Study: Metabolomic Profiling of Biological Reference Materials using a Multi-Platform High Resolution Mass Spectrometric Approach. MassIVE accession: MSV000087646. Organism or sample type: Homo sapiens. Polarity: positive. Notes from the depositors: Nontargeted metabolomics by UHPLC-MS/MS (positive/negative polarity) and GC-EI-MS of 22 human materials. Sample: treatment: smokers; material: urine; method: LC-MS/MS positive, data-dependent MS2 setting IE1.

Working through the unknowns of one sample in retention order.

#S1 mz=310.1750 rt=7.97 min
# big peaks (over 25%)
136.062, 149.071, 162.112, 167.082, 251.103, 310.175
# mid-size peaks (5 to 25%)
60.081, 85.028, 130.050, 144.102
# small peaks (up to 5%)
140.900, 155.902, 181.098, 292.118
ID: Ion formula probably C15H24N3O4+. This ion alone may not settle the call.
Annotated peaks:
- m/z 60.081 C3H10N+
- m/z 85.028 C4H5O2+
- m/z 130.050 C5H8NO3+
- m/z 144.102 C7H14NO2+
- m/z 149.071 C8H9N2O+
- m/z 162.112 C7H16NO3+
- m/z 167.082 C8H11N2O2+
- m/z 181.098 C9H13N2O2+
- m/z 251.103 C12H15N2O4+ (loss of C3H9N)
- m/z 310.175 C15H24N3O4+ (precursor)

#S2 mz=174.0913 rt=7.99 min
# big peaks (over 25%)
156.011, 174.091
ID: Composition C11H12NO+; not identified further. A better scan would help confirm this.

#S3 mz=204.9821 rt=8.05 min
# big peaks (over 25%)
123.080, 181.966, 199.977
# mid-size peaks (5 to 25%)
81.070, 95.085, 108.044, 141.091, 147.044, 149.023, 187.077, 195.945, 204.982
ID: No annotation.

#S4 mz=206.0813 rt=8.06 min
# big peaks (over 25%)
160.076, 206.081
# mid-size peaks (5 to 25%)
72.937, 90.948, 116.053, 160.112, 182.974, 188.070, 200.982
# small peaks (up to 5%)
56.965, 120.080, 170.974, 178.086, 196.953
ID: C11H12NO3+; most likely C11H11NO3 as [M+H]+. No structure assigned.

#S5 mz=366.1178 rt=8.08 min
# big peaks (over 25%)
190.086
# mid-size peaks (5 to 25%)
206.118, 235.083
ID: C17H20NO8+; most likely C17H19NO8 as [M+H]+. No structure assigned.
Annotated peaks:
- m/z 190.086 C11H12NO2+
- m/z 206.118 C12H16NO2+

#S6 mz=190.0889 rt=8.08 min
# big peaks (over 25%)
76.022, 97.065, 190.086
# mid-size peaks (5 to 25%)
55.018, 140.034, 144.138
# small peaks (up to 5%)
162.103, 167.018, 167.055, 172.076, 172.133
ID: Formula candidates: C8H16NO2S+ (60% of fragment height). If right, neutral C8H15NO2S, [M+H]+. Under C8H16NO2S+: peaks explained: 97.065 C6H9O+, 76.022 C2H6NS+, 55.018 C3H3O+.

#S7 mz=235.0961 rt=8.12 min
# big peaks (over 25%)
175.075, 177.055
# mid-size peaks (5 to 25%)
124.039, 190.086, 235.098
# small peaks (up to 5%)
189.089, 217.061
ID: Ion formula probably C13H15O4+. This ion alone may not settle the call.
Annotated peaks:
- m/z 175.075 C11H11O2+ (loss of C2H4O2)
- m/z 177.055 C10H9O3+ (loss of C3H6O)
- m/z 235.098 C13H15O4+ (precursor)

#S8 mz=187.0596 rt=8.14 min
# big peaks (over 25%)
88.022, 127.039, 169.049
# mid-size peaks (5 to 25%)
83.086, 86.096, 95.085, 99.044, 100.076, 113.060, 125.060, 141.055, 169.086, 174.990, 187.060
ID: Neutral losses: H2O to 169.049, CH2O2 to 141.055, C2H4O2 to 127.039, C2H2O3 to 113.060. Low-mass fragments fit 169.049 C8H9O4+, 141.055 C7H9O3+, 127.039 C6H7O3+, 125.060 C7H9O2+, 113.060 C6H9O2+, 99.044 C5H7O2+, 83.086 C6H11+.

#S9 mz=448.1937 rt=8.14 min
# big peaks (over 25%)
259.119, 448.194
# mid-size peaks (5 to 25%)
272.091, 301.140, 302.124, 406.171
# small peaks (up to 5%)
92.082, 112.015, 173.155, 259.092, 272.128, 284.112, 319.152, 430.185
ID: [M+H]+ of C19H25N7O6; best candidate, uncertain: NC1=NC2NCC(CNc3ccc(C(=O)NC(CCC(=O)O)C(=O)O)cc3)NC2C(=O)N1. Likely class: Carboxylic acids and derivatives.
Annotated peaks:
- m/z 112.015 C3H2N3O2+
- m/z 259.092 C10H15N2O6+
- m/z 259.119 C13H15N4O2+
- m/z 272.091 C15H14NO4+
- m/z 284.112 C13H18NO6+
- m/z 302.124 C14H16N5O3+
- m/z 319.152 C14H19N6O3+
- m/z 406.171 C18H24N5O6+ (loss of CH2N2)
- m/z 430.185 C19H24N7O5+ (loss of H2O)
- m/z 448.194 C19H26N7O6+ (precursor)
Candidates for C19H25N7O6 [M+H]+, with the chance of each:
- NC1=NC2NCC(CNc3ccc(C(=O)NC(CCC(=O)O)C(=O)O)cc3)NC2C(=O)N1, p=0.56
- not listed, p=0.44

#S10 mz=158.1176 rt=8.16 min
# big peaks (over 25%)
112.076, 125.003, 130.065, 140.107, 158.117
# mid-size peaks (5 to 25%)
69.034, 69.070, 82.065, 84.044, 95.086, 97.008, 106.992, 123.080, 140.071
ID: C8H16NO2+; most likely C8H15NO2 as [M+H]+. No structure assigned.
Annotated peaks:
- m/z 69.034 C4H5O+ (loss of C4H11NO)
- m/z 69.070 C5H9+ (loss of C3H7NO2)
- m/z 82.065 C5H8N+ (loss of C3H8O2)
- m/z 84.044 C4H6NO+ (loss of C4H10O)
- m/z 95.086 C7H11+ (loss of CH5NO2)
- m/z 112.076 C6H10NO+ (loss of C2H6O)
- m/z 123.080 C8H11O+ (loss of H2O + NH3)
- m/z 140.107 C8H14NO+ (loss of H2O)
- m/z 158.117 C8H16NO2+ (precursor)
Candidates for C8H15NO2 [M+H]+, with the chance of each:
- 1-(3-hydroxypropyl)piperidin-2-one, O=C1CCCCN1CCCO, p=0.16
- not listed, p=0.84

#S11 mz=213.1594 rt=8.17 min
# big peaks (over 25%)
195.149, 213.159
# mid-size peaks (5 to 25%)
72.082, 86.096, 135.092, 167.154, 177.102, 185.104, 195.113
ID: C11H21N2O2+; most likely C11H20N2O2 as [M+H]+. No structure assigned.
Annotated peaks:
- m/z 72.082 C4H10N+
- m/z 86.096 C5H12N+
- m/z 135.092 C8H11N2+ (loss of C3H10O2)
- m/z 167.154 C10H19N2+ (loss of CH2O2)
- m/z 195.149 C11H19N2O+ (loss of H2O)
- m/z 213.159 C11H21N2O2+ (precursor)

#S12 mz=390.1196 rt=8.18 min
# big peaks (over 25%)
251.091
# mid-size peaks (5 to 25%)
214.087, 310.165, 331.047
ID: Ion formula probably C20H16N5O4+.

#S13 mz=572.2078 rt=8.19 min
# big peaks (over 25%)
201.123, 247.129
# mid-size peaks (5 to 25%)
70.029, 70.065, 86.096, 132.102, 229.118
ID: Low-mass fragments fit 132.102 C6H14NO2+, 86.096 C5H12N+, 70.065 C4H8N+, 70.029 C3H4NO+. Formula candidates: C24H34N3O13+ (82% of fragment height).

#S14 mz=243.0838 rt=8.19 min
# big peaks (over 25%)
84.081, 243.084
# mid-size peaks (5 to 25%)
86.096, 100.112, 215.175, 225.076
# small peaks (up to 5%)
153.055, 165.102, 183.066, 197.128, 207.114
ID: Low-mass fragments fit 84.081 C5H10N+. Commonly read as 84.081 (lysine or pipecolate immonium), though other structures fit.

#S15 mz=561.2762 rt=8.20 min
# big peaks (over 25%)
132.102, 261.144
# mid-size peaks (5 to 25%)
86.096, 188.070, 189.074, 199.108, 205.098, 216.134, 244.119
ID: Low-mass fragments fit 132.102 C6H14NO2+, 86.096 C5H12N+. Commonly read as 86.096 (leucine or isoleucine immonium), though other structures fit.

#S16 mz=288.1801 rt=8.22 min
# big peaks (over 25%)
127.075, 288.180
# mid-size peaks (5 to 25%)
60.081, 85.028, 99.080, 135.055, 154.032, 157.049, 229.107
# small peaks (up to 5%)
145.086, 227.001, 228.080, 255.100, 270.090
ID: A weak lead: CAR 7:1;O, C14H25NO5, [M+H]+.
Annotated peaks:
- m/z 60.081 C3H10N+
- m/z 85.028 C4H5O2+
- m/z 99.080 C6H11O+
- m/z 127.075 C7H11O2+
- m/z 145.086 C7H13O3+
- m/z 157.049 C7H9O4+
- m/z 229.107 C11H17O5+ (loss of C3H9N)
- m/z 288.180 C14H26NO5+ (precursor)

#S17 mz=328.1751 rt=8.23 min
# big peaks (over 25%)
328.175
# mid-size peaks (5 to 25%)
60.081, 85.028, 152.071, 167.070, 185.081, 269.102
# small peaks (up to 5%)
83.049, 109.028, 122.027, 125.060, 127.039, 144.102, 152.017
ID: C16H26NO6+; most likely C16H25NO6 as [M+H]+. No structure assigned. Likely class: Fatty Acyls.
Annotated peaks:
- m/z 60.081 C3H10N+
- m/z 83.049 C5H7O+
- m/z 85.028 C4H5O2+
- m/z 109.028 C6H5O2+
- m/z 125.060 C7H9O2+
- m/z 127.039 C6H7O3+
- m/z 144.102 C7H14NO2+
- m/z 152.071 C8H10NO2+
- m/z 167.070 C9H11O3+
- m/z 185.081 C9H13O4+
- m/z 269.102 C13H17O6+ (loss of C3H9N)
- m/z 328.175 C16H26NO6+ (precursor)

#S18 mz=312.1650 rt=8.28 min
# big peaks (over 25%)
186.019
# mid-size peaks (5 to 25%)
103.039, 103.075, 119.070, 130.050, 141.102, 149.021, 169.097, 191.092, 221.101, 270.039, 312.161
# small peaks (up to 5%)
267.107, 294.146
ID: Neutral losses: C3H9NO2 to 221.101. Low-mass fragments fit 169.097 C8H13N2O2+, 141.102 C7H13N2O+, 119.070 C5H11O3+, 103.075 C5H11O2+, 103.039 C4H7O3+.

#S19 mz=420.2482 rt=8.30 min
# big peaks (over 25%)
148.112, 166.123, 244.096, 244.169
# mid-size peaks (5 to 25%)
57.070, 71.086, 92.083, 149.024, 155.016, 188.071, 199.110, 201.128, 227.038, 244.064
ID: Low-mass fragments fit 166.123 C10H16NO+, 148.112 C10H14N+, 71.086 C5H11+, 57.070 C4H9+. Formula candidates: C22H34N3O5+ (69% of fragment height).

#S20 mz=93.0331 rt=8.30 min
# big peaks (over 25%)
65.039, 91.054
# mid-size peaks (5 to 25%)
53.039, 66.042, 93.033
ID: Ion formula probably C6H5O+. Possibly formed in the source.
Annotated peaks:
- m/z 65.039 C5H5+ (loss of CO)
- m/z 93.033 C6H5O+ (precursor)

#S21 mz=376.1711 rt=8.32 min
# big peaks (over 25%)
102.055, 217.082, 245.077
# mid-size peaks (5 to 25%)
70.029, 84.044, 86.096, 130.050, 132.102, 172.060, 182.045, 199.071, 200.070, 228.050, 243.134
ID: Tentatively Asp-Glu-Leu, CC(C)CC(NC(=O)C(CCC(=O)O)NC(=O)C(N)CC(=O)O)C(=O)O or a related isomer (C15H25N3O8, [M+H]+).
Annotated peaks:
- m/z 70.029 C3H4NO+
- m/z 84.044 C4H6NO+
- m/z 86.096 C5H12N+
- m/z 102.055 C4H8NO2+
- m/z 130.050 C5H8NO3+
- m/z 132.102 C6H14NO2+
- m/z 172.060 C7H10NO4+
- m/z 182.045 C8H8NO4+
- m/z 199.071 C8H11N2O4+
- m/z 200.070 C12H10NO2+
- m/z 217.082 C8H13N2O5+
- m/z 228.050 C9H10NO6+
- m/z 243.134 C11H19N2O4+
- m/z 245.077 C9H13N2O6+
Candidates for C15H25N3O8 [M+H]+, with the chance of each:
- Asp-Glu-Ile, CCC(C)C(NC(=O)C(CCC(=O)O)NC(=O)C(N)CC(=O)O)C(=O)O, p=0.09
- Asp-Glu-Leu, CC(C)CC(NC(=O)C(CCC(=O)O)NC(=O)C(N)CC(=O)O)C(=O)O, p=0.08
- not listed, p=0.83

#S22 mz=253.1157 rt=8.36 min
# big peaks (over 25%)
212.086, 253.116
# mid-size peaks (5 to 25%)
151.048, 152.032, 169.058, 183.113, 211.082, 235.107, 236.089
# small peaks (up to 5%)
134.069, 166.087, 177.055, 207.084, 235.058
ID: C10H18N2NaO4+; most likely C10H18N2O4 as [M+Na]+. No structure assigned. This ion alone may not settle the call.
Annotated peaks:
- m/z 151.048 C5H8N2NaO2+
- m/z 152.032 C5H7NNaO3+
- m/z 166.087 C9H12NO2+ (loss of CH6NNaO2)
- m/z 169.058 C5H10N2NaO3+ (loss of C5H8O)
- m/z 183.113 C9H15N2O2+ (loss of CH3NaO2)
- m/z 236.089 C10H15NNaO4+ (loss of NH3)
- m/z 253.116 C10H18N2NaO4+ (precursor)

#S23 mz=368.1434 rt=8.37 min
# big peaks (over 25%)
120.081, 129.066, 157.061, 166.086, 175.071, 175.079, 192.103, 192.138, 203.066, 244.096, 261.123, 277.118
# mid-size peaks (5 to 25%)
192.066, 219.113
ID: Low-mass fragments fit 157.061 C6H9N2O3+, 129.066 C5H9N2O2+, 120.081 C8H10N+. Commonly read as 120.081 (phenylalanine immonium), though other structures fit.

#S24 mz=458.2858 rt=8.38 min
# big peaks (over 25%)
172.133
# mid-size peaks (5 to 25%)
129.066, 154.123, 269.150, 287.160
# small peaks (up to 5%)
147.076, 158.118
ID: Formula candidates: C22H40N3O7+ (82% of fragment height). If right, neutral C22H39N3O7, [M+H]+. Under C22H40N3O7+: fragment formulas: 287.160 C13H23N2O5+, 269.150 C13H21N2O4+, 172.133 C9H18NO2+, 158.118 C8H16NO2+, 154.123 C9H16NO+, 147.076 C5H11N2O3+, 129.066 C5H9N2O2+.

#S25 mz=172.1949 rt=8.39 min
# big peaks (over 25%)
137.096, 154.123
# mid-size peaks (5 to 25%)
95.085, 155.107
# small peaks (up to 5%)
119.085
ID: No annotation.

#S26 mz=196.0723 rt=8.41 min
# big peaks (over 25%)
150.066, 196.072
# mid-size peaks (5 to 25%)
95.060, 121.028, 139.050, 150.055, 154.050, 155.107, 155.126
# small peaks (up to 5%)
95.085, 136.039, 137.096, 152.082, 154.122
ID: C8H10N3O3+; most likely C8H9N3O3 as [M+H]+. No structure assigned. Likely class: Carboxylic acids and derivatives.
Annotated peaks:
- m/z 95.060 C5H7N2+
- m/z 121.028 C7H5O2+ (loss of CH5N3O)
- m/z 136.039 C7H6NO2+ (loss of CH4N2O)
- m/z 139.050 C6H7N2O2+ (loss of C2H3NO)
- m/z 150.066 C7H8N3O+ (loss of CH2O2)
- m/z 152.082 C7H10N3O+ (loss of CO2)
- m/z 154.050 C7H8NO3+ (loss of CH2N2)
- m/z 196.072 C8H10N3O3+ (precursor)
Candidates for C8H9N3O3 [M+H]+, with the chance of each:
- 2-[(2-methylpyrimidine-4-carbonyl)amino]acetic acid, Cc1nccc(C(=O)NCC(=O)O)n1, p=0.21
- not listed, p=0.79

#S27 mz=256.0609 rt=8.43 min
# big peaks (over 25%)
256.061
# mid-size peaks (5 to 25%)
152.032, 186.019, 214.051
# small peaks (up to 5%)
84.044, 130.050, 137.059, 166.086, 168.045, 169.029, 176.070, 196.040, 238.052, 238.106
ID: Ion formula probably C9H15NNaO4S+.
Annotated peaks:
- m/z 84.044 C4H6NO+
- m/z 130.050 C5H8NO3+
- m/z 137.059 C8H9O2+
- m/z 152.032 C5H7NNaO3+
- m/z 166.086 C9H12NO2+ (loss of H3NaO2S)
- m/z 168.045 C6H11NNaOS+ (loss of C3H4O3)
- m/z 169.029 C6H10NaO2S+ (loss of C3H5NO2)
- m/z 186.019 C5H9NNaO3S+ (loss of C4H6O)
- m/z 196.040 C7H11NNaO2S+ (loss of C2H4O2)
- m/z 214.051 C7H13NNaO3S+ (loss of C2H2O)
- m/z 238.052 C9H13NNaO3S+ (loss of H2O)
- m/z 256.061 C9H15NNaO4S+ (precursor)

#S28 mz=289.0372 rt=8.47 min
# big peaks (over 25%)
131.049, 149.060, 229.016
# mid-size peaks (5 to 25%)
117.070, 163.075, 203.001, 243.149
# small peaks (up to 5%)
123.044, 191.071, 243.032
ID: C11H13O7S+; most likely C11H12O7S as [M+H]+. No structure assigned.
Annotated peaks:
- m/z 117.070 C9H9+
- m/z 123.044 C7H7O2+
- m/z 131.049 C9H7O+
- m/z 149.060 C9H9O2+
- m/z 163.075 C10H11O2+
- m/z 191.071 C11H11O3+ (loss of H2O4S)
- m/z 203.001 C7H7O5S+ (loss of C4H6O2)
- m/z 229.016 C9H9O5S+ (loss of C2H4O2)
- m/z 243.032 C10H11O5S+ (loss of CH2O2)
Candidates, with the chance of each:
- O=C1CCC(Cc2ccc(O)c(OS(=O)(=O)O)c2)O1 as [M+H]+, p=0.05
- O=C1CCC(Cc2ccc(OS(=O)(=O)O)c(O)c2)O1 as [M+H]+, p=0.03
- 4-hydroxy-5-(4-hydroxy-3-sulfooxyphenyl)pentanoic acid, O=C(O)CCC(O)Cc1ccc(O)c(OS(=O)(=O)O)c1 as [M+H-H2O]+, p=0.03
- not listed, p=0.89

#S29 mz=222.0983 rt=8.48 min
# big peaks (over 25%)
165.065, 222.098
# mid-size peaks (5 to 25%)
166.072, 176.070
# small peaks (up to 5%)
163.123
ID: C9H12N5O2+; most likely C9H11N5O2 as [M+H]+. No structure assigned. Likely class: Pteridines and derivatives.
Annotated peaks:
- m/z 165.065 C6H7N5O+•
- m/z 166.072 C6H8N5O+ (loss of C3H4O)
- m/z 222.098 C9H12N5O2+ (precursor)
Candidates, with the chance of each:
- Isosepiapterin, CCC(=O)C1=Nc2c([nH]c(N)nc2=O)NC1 as [M+H]+, p=0.30
- Dihydrobiopterin, CC(O)C(O)C1=Nc2c([nH]c(N)nc2=O)NC1 as [M+H-H2O]+, p=0.12
- not listed, p=0.58
